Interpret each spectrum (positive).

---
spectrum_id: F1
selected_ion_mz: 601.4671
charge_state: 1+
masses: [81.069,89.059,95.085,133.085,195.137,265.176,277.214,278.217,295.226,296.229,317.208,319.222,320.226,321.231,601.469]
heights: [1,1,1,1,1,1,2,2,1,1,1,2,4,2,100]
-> Ion formula probably C30H66NO10+. The selected precursor is its M+1 isotope peak. RT 570 s. Energy setting: 27.

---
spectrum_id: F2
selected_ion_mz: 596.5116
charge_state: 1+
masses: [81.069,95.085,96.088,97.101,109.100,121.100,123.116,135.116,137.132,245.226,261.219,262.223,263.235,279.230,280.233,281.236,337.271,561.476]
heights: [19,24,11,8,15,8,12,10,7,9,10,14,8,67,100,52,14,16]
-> By mass alone: 137.132 C10H17+, 135.116 C10H15+, 123.116 C9H15+, 121.100 C9H13+, 109.100 C8H13+, 97.101 C7H13+, 95.085 C7H11+, 81.069 C6H9+. RT 572 s. Energy setting: 27.

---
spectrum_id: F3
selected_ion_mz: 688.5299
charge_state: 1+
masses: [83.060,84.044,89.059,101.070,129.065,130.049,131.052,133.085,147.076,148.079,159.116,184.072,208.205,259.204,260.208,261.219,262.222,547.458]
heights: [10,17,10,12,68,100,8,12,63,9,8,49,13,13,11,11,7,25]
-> By mass alone: 159.116 C12H15+, 130.049 C5H8NO3+, 101.070 C4H9N2O+, 89.059 C4H9O2+, 84.044 C4H6NO+, 83.060 C4H7N2+. Possible markers: 84.044 (glutamate or glutamine fragment). RT 580 s. Energy setting: 27.

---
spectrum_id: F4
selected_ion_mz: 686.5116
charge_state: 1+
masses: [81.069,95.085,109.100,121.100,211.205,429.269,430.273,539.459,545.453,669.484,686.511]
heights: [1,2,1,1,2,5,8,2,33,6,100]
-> Likely formula C39H70N2O6 ([M+Na]+, ion C39H70N2NaO6+). The selected precursor is its M+1 isotope peak. Confidence 0.73. RT 581 s. Energy setting: 27.

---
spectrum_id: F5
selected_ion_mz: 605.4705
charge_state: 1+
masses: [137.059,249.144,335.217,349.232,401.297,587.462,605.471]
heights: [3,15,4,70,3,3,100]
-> Formula candidates: C32H65N2O8+ 0.15. RT 583 s. Energy setting: 27.

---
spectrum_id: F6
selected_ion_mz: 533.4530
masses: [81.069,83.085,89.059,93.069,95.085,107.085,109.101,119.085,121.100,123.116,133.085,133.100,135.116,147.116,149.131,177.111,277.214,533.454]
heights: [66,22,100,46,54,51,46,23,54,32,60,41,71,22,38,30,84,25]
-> By mass alone: 149.131 C11H17+, 147.116 C11H15+, 135.116 C10H15+, 133.100 C10H13+, 123.116 C9H15+, 121.100 C9H13+, 119.085 C9H11+, 109.101 C8H13+, 107.085 C8H11+, 95.085 C7H11+, 93.069 C7H9+, 89.059 C4H9O2+, 83.085 C6H11+, 81.069 C6H9+. Possible markers: 89.059 (polyethylene glycol unit). RT 583 s. Energy setting: 27.

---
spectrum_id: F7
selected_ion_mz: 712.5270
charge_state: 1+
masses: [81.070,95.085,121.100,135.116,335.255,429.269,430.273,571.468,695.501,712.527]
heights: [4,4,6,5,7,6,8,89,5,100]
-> Ion formula probably C41H72N2NaO6+. The selected precursor is its M+1 isotope peak. Confidence 0.51. The spectrum may be mixed. RT 592 s. Energy setting: 27.

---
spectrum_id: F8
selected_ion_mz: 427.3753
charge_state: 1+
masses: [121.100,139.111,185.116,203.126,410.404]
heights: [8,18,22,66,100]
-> Likely formula C26H50O4 ([M+H]+, ion C26H51O4+). This scan alone may not settle the call. Confidence 0.79. RT 593 s. Energy setting: 27.
Assigned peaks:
- 203.126 = C10H19O4+
- 185.116 = C10H17O3+
- 139.111 = C9H15O+
- 121.100 = C9H13+
Chance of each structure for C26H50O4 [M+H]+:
- 0.16 bis (2ethylhexyl) sebacate, CCCCC(CC)COC(=O)CCCCCCCCC(=O)OCC(CC)CCCC
- 0.06 Dioctyl sebacate, CCCCCCCCOC(=O)CCCCCCCCC(=O)OCCCCCCCC
- 0.04 10-O-(2-ethylhexyl) 1-O-octyl decanedioate, CCCCCCCCOC(=O)CCCCCCCCC(=O)OCC(CC)CCCC
- 0.03 bis(6-methylheptyl) decanedioate, CC(C)CCCCCOC(=O)CCCCCCCCC(=O)OCCCCCC(C)C
- 0.71 other

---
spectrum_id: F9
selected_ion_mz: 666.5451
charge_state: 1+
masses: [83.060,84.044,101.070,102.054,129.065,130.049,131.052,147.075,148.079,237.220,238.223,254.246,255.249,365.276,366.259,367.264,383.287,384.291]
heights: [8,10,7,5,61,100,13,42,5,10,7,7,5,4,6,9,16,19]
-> Likely formula C39H72N2O6 ([M+H]+, ion C39H73N2O6+). The selected precursor is its M+1 isotope peak. Confidence 0.70. RT 598 s. Energy setting: 27.

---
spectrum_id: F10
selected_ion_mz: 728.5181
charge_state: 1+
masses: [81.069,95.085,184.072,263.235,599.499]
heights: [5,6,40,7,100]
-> Probably PC 32:3, C40H74NO8P, as [M+H]+. This scan alone may not settle the call. Confidence 0.89. RT 600 s. Energy setting: 27.
Assigned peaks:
- 599.499 = C39H67O4+
- 263.235 = C18H31O+
- 184.072 = C5H15NO4P+
- 95.085 = C7H11+
- 81.069 = C6H9+

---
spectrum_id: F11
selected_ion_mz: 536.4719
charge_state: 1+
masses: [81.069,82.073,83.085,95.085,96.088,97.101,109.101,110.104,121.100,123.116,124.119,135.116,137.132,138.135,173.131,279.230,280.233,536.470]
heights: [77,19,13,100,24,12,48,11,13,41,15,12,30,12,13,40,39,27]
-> Ion formula probably C34H63O4+. The selected precursor is its M+1 isotope peak. Confidence 0.85. RT 601 s. Energy setting: 27.

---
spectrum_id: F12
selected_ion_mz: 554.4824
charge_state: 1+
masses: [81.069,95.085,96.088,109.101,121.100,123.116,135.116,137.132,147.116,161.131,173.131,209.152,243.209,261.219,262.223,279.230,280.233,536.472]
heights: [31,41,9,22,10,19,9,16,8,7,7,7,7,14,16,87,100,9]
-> By mass alone: 173.131 C13H17+, 161.131 C12H17+, 147.116 C11H15+, 137.132 C10H17+, 135.116 C10H15+, 123.116 C9H15+, 121.100 C9H13+, 109.101 C8H13+, 95.085 C7H11+, 81.069 C6H9+. RT 607 s. Energy setting: 27.

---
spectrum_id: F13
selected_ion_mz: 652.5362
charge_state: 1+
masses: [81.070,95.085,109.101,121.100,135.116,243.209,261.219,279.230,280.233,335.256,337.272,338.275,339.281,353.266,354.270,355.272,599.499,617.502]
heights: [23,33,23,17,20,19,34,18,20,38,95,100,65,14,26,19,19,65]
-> By mass alone: 135.116 C10H15+, 121.100 C9H13+, 109.101 C8H13+, 95.085 C7H11+, 81.070 C6H9+. RT 610 s. Energy setting: 27.

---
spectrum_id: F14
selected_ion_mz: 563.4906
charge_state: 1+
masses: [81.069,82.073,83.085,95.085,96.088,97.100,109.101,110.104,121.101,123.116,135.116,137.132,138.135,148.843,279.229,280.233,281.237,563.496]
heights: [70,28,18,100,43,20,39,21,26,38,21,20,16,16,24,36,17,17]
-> By mass alone: 137.132 C10H17+, 135.116 C10H15+, 123.116 C9H15+, 121.101 C9H13+, 109.101 C8H13+, 97.100 C7H13+, 95.085 C7H11+, 83.085 C6H11+, 81.069 C6H9+. RT 611 s. Energy setting: 27.

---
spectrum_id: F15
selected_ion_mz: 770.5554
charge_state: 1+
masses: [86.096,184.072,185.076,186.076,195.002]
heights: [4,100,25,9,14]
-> Tentatively the lipid PC 34:5 (C42H74NO8P, [M+NH4]+). The selected precursor is its M+1 isotope peak. Confidence 0.67. RT 613 s. Energy setting: 27.

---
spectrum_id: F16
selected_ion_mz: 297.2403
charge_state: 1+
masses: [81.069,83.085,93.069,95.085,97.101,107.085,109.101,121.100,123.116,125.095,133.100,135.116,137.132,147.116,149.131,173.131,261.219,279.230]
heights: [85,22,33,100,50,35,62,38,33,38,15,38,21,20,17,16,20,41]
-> Ion formula probably C18H33O3+. This scan alone may not settle the call. Confidence 0.83. RT 618 s. Energy setting: 27.
Assigned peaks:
- 279.230 = C18H31O2+
- 261.219 = C18H29O+
- 149.131 = C11H17+
- 147.116 = C11H15+
- 137.132 = C10H17+
- 135.116 = C10H15+
- 133.100 = C10H13+
- 125.095 = C8H13O+
- 123.116 = C9H15+
- 121.100 = C9H13+
- 109.101 = C8H13+
- 107.085 = C8H11+
- 97.101 = C7H13+
- 95.085 = C7H11+
- 93.069 = C7H9+
- 83.085 = C6H11+
- 81.069 = C6H9+

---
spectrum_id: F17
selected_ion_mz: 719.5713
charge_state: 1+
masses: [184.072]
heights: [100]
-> Likely formula C39H79N2O7P ([M+H]+, ion C39H80N2O7P+). Confidence 0.85. RT 629 s. Energy setting: 27.
Assigned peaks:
- 184.072 = C5H15NO4P+

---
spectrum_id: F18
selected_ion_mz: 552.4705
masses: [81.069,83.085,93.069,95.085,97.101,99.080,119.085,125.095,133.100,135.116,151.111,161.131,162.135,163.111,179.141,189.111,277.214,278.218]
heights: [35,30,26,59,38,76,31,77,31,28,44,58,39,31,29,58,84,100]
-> Ion formula probably C34H63O5+. The selected precursor is its M+1 isotope peak. Confidence 0.67. RT 631 s. Energy setting: 27.

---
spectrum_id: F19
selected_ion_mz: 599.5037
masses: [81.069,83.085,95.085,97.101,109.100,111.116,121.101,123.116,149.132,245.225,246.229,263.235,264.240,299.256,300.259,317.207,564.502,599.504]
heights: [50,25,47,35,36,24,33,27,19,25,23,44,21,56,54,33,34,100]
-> Ion formula probably C39H67O4+. Confidence 0.54. RT 634 s. Energy setting: 27.
Assigned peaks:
- 599.504 = C39H67O4+ (precursor)
- 299.256 = C18H35O3+
- 263.235 = C18H31O+
- 245.225 = C18H29+
- 149.132 = C11H17+
- 123.116 = C9H15+
- 121.101 = C9H13+
- 111.116 = C8H15+
- 109.100 = C8H13+
- 97.101 = C7H13+
- 95.085 = C7H11+
- 83.085 = C6H11+
- 81.069 = C6H9+

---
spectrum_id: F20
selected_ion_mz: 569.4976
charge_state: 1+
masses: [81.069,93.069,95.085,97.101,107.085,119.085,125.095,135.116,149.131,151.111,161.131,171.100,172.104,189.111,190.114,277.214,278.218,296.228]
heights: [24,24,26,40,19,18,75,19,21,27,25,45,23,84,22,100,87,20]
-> By mass alone: 161.131 C12H17+, 149.131 C11H17+, 135.116 C10H15+, 119.085 C9H11+, 107.085 C8H11+, 97.101 C7H13+, 95.085 C7H11+, 93.069 C7H9+, 81.069 C6H9+. RT 636 s. Energy setting: 27.

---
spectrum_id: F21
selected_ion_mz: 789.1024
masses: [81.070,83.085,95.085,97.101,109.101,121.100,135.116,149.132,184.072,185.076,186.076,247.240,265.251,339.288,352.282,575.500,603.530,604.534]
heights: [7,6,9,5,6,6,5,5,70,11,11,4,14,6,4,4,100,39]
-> By mass alone: 121.100 C9H13+, 109.101 C8H13+, 95.085 C7H11+, 83.085 C6H11+, 81.070 C6H9+. RT 645 s. Energy setting: 27.

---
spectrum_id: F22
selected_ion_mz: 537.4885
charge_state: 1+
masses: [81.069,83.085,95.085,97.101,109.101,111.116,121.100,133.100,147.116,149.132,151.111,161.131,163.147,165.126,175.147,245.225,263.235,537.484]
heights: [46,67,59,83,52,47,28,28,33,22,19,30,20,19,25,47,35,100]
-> Ion formula probably C34H65O4+. Likely class: Fatty Acyls. Confidence 0.70. RT 645 s. Energy setting: 27.
Assigned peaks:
- 537.484 = C34H65O4+ (precursor)
- 263.235 = C18H31O+
- 245.225 = C18H29+
- 175.147 = C13H19+
- 165.126 = C11H17O+
- 163.147 = C12H19+
- 161.131 = C12H17+
- 151.111 = C10H15O+
- 149.132 = C11H17+
- 147.116 = C11H15+
- 133.100 = C10H13+
- 121.100 = C9H13+
- 111.116 = C8H15+
- 109.101 = C8H13+
- 97.101 = C7H13+
- 95.085 = C7H11+
- 83.085 = C6H11+
- 81.069 = C6H9+

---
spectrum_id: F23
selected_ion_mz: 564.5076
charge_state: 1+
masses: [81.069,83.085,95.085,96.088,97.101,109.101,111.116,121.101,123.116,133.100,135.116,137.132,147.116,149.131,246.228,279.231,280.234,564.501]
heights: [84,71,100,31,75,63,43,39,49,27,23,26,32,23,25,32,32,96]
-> Composition C36H67O4+; not identified further. Likely class: Fatty Acyls. The selected precursor is its M+1 isotope peak. Confidence 0.97. RT 650 s. Energy setting: 27.

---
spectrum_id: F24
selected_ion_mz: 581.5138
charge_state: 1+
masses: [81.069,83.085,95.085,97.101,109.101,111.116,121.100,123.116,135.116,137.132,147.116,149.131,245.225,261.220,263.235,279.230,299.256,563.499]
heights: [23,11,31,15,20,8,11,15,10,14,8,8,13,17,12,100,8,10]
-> Ion formula probably C36H69O5+. This ion alone may not settle the call. Confidence 0.88. RT 655 s. Energy setting: 27.
Assigned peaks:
- 563.499 = C36H67O4+
- 299.256 = C18H35O3+
- 279.230 = C18H31O2+
- 263.235 = C18H31O+
- 261.220 = C18H29O+
- 245.225 = C18H29+
- 149.131 = C11H17+
- 147.116 = C11H15+
- 137.132 = C10H17+
- 135.116 = C10H15+
- 123.116 = C9H15+
- 121.100 = C9H13+
- 111.116 = C8H15+
- 109.101 = C8H13+
- 97.101 = C7H13+
- 95.085 = C7H11+
- 83.085 = C6H11+
- 81.069 = C6H9+

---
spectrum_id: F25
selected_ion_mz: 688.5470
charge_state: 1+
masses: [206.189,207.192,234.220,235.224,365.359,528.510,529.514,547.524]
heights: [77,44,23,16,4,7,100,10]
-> Composition C38H76N2O6P+; not identified further. The selected precursor is its M+1 isotope peak. RT 676 s. Energy setting: 27.

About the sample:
Source: Helicoverpa armigera
Instrument: Thermo Fusion Tribrid Orbitrap
Material: whole larvae
Treatment: artificial diet (control)
Medium: artificial diet
Method: positive mode
Time: mid response (12-24 h)
This injection: sample source: Mid
Data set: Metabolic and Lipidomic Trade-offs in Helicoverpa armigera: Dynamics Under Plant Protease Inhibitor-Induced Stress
